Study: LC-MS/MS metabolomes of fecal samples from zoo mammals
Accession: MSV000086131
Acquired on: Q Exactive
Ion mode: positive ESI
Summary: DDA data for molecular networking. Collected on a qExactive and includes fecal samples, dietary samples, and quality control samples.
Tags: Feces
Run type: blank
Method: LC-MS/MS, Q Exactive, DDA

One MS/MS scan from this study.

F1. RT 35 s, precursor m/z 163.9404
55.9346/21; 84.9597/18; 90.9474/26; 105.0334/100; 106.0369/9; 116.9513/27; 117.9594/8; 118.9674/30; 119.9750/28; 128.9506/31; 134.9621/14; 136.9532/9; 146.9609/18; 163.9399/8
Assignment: Reads as inorganic or metal-containing ion. Confidence 0.80.
